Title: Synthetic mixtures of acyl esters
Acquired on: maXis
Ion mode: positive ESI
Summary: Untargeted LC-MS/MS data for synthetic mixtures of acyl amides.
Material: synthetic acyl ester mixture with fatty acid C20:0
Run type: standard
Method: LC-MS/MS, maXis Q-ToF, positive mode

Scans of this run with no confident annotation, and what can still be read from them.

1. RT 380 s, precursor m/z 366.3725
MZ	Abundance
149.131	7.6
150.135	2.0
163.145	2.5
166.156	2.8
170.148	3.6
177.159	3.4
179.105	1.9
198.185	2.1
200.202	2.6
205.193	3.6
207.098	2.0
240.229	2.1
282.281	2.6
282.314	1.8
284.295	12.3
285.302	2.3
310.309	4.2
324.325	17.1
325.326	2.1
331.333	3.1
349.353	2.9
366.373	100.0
Best ion formula, uncertain: C24H48NO+.

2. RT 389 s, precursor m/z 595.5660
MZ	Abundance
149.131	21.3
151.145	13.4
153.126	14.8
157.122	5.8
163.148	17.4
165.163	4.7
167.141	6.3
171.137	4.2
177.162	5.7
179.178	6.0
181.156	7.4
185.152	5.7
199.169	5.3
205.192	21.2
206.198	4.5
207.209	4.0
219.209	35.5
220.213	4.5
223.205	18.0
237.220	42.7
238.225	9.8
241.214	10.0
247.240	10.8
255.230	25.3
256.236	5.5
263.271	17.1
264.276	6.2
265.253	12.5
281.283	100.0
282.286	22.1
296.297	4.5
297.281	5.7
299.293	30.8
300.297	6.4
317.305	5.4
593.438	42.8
Ion formula C38H75O4+; adduct and structure open. This scan alone may not settle the call.

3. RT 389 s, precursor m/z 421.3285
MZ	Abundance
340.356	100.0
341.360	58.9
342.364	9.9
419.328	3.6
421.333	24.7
Ion formula C24H46NaO4+; adduct and structure open. Another ion of the same compound would help confirm this. Some main peaks are unassigned, so the spectrum may be mixed.

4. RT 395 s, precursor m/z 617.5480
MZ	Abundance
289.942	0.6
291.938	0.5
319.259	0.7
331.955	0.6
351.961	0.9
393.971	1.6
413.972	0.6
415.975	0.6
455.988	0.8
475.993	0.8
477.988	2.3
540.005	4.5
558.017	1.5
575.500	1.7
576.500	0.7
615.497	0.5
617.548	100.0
Best ion formula, uncertain: C38H74NaO4+. This scan alone may not settle the call.

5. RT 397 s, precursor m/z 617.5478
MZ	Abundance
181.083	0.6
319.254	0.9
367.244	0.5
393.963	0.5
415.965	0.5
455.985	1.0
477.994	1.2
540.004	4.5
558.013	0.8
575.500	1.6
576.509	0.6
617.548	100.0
Best ion formula, uncertain: C38H74NaO4+. This scan alone may not settle the call.

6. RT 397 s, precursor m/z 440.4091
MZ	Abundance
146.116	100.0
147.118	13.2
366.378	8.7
Best ion formula, uncertain: C27H54NO3+. This scan alone may not settle the call.

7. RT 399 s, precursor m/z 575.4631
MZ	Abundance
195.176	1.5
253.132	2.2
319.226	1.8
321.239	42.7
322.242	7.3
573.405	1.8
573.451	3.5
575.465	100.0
Ranked ion formulas (unconfirmed): C31H63N2O7+ (score 0.17, explains 41%).

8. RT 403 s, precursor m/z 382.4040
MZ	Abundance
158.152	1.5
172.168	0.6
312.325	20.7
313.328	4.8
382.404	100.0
Best ion formula, uncertain: C25H52NO+. This scan alone may not settle the call.
Peak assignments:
312.325 C20H42NO+ loss of C5H10
382.404 C25H52NO+ precursor

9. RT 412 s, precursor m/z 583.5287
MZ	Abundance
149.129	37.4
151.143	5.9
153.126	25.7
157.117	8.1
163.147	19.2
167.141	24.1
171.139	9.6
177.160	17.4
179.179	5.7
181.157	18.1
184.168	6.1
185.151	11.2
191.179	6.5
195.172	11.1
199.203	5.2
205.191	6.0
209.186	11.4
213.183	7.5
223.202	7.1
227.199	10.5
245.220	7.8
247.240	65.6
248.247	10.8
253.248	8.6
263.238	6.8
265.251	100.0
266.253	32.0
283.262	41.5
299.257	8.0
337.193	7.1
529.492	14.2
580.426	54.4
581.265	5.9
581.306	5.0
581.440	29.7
Ion formula C36H71O5+; adduct and structure open. This scan alone may not settle the call.

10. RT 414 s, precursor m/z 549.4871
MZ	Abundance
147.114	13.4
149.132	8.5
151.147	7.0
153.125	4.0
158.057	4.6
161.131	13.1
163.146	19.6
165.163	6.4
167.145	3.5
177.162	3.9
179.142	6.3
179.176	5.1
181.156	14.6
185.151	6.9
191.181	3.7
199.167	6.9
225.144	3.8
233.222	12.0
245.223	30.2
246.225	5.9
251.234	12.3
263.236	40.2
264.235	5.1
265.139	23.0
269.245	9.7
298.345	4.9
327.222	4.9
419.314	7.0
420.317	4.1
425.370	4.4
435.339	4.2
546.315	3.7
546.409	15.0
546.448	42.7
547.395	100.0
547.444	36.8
Ion formula C35H65O4+; adduct and structure open. Some main peaks are unassigned, so the spectrum may be mixed.

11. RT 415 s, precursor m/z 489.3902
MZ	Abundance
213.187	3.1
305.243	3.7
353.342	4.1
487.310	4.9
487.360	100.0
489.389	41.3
Best ion formula, uncertain: C29H54NaO4+. Another ion of the same compound would help confirm this. Some main peaks are unassigned, so the spectrum may be mixed.

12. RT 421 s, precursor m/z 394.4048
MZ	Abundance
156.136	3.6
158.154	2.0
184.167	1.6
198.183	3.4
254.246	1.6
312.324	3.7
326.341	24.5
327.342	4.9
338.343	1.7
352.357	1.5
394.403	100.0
Best ion formula, uncertain: C26H52NO+.
Peak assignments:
158.154 C9H20NO+
254.246 C16H32NO+ loss of C10H20
326.341 C21H44NO+ loss of C5H8
352.357 C23H46NO+ loss of C3H6
394.403 C26H52NO+ precursor
Candidates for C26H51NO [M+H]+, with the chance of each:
N-butyldocos-13-enamide, CCCCCCCCC=CCCCCCCCCCCCC(=O)NCCCC, p=0.20
N-octyloctadec-9-enamide, CCCCCCCCC=CCCCCCCCC(=O)NCCCCCCCC, p=0.06
N,N-dibutyloctadec-9-enamide, CCCCCCCCC=CCCCCCCCC(=O)N(CCCC)CCCC, p=0.05
none of these, p=0.69

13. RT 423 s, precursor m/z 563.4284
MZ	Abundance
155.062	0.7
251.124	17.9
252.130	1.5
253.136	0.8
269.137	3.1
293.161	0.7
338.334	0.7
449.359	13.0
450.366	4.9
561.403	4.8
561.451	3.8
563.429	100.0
Likely formula C32H60O6 ([M+Na]+, ion C32H60NaO6+).
Peak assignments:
251.124 C12H20NaO4+
269.137 C14H21O5+
449.359 C26H50NaO4+ loss of C6H10O2
563.429 C32H60NaO6+ precursor

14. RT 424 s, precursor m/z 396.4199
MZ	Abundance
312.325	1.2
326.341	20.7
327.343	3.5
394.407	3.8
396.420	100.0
Likely formula C26H53NO ([M+H]+, ion C26H54NO+). Likely class: Fatty Acyls.
Peak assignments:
312.325 C20H42NO+ loss of C6H12
326.341 C21H44NO+ loss of C5H10
396.420 C26H54NO+ precursor
Candidates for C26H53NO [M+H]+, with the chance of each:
amylamine-C21:0, CCCCCCCCCCCCCCCCCCCCC(=O)NCCCCC, p=0.20
CCCCCCCCCCCCCCCCCCCCC(=O)NCCC(C)C (in silico), p=0.05
N-decylhexadecanamide, CCCCCCCCCCCCCCCC(=O)NCCCCCCCCCC, p=0.03
none of these, p=0.72

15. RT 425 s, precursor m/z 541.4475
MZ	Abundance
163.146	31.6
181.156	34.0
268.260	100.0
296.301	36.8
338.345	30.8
Best ion formula, uncertain: C32H61O6+. This scan alone may not settle the call.

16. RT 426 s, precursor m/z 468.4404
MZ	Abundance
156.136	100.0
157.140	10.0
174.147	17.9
Best ion formula, uncertain: C29H58NO3+. This scan alone may not settle the call. Some main peaks are unassigned, so the spectrum may be mixed.
